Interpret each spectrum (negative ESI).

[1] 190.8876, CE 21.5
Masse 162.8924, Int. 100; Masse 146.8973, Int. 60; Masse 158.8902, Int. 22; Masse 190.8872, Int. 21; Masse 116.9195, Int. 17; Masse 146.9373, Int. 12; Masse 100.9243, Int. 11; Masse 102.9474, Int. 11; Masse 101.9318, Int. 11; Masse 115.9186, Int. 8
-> Likely inorganic or metal-containing ion. The spectrum may be mixed. RT 18.4 min.

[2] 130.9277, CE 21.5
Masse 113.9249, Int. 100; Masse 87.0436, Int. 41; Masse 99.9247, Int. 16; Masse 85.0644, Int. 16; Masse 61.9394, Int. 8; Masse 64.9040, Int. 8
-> Likely inorganic or metal-containing ion. The spectrum may be mixed. RT 18.4 min.

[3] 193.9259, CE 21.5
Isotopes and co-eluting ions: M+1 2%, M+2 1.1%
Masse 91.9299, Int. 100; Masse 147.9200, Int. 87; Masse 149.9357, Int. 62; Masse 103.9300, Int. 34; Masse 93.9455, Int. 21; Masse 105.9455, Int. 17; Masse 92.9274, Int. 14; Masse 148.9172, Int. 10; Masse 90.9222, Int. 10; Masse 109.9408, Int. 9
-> Likely inorganic or metal-containing ion. RT 18.4 min.

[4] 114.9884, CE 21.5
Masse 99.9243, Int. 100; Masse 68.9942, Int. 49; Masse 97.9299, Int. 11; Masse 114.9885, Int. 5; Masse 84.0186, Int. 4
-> Likely inorganic or metal-containing ion. A better scan would help confirm this. The spectrum may be mixed. RT 18.5 min.

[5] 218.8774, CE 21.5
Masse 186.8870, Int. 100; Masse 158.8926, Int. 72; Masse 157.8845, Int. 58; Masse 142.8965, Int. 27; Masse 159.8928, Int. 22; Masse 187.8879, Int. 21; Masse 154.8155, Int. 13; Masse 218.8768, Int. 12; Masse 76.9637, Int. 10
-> Likely inorganic or metal-containing ion. RT 18.5 min.

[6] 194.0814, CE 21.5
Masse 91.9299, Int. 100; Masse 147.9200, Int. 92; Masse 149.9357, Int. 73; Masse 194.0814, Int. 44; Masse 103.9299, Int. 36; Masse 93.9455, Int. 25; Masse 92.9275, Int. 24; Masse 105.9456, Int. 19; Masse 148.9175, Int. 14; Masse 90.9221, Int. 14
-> Likely inorganic or metal-containing ion. The spectrum may be mixed. RT 18.5 min.

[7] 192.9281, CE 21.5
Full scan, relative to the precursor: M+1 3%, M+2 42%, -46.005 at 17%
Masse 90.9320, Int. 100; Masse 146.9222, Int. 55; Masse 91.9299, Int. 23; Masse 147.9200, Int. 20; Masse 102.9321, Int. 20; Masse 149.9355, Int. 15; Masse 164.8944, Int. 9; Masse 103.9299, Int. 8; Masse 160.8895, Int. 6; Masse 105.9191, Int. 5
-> Likely inorganic or metal-containing ion. RT 18.5 min.

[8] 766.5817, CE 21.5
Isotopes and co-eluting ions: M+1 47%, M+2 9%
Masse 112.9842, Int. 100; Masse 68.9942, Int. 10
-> Ion formula probably C42H81NNaO9-. This ion alone may not settle the call. RT 18.5 min.

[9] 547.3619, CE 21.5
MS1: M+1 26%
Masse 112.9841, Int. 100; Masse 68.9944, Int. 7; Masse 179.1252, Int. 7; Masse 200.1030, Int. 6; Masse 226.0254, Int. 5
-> Ion formula C30H50F3O5-; adduct and structure open. This ion alone may not settle the call. RT 18.5 min.

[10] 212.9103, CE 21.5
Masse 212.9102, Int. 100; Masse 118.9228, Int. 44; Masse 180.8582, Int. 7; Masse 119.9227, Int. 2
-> Likely inorganic or metal-containing ion. RT 18.5 min.

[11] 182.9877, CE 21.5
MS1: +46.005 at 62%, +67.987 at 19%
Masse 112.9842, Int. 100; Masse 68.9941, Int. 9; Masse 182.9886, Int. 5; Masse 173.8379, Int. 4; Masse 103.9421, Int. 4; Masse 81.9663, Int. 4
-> Likely inorganic or metal-containing ion. RT 18.5 min.

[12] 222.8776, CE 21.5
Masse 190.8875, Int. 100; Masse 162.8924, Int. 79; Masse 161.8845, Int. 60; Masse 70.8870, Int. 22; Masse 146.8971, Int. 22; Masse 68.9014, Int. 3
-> Likely inorganic or metal-containing ion. RT 18.5 min.

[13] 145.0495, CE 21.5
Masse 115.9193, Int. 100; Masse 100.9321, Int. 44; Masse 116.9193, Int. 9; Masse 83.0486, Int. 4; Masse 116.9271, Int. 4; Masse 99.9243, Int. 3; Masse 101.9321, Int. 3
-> Likely inorganic or metal-containing ion. The spectrum may be mixed. RT 18.5 min.

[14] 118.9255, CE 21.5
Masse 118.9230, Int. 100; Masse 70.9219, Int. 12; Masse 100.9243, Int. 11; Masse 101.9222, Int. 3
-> Likely inorganic or metal-containing ion. The spectrum may be mixed. RT 18.5 min.

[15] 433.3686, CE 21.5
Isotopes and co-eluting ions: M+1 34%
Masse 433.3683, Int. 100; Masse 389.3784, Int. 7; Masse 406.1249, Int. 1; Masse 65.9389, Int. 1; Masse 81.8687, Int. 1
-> Ion C28H49O3-, likely [M-H]- of C28H50O3; structure open. RT 18.5 min.
Peaks:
  433.3683 C28H49O3- precursor
  389.3784 C27H49O-

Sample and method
Organism or sample type: Solanum lycopersicum
Acquired on: Thermo Q Exactive Plus Orbitrap
Run details: strain: Moneymaker; material: roots; method: C30 reversed phase, negative mode; treatment: hypoxia (48 h waterlogging); extract: isopropanol/chloroform/methanol lipid extraction; chromatography: Reversed phase; Thermo Accucore C30 (150 x 2.1mm,2.6um)
Title: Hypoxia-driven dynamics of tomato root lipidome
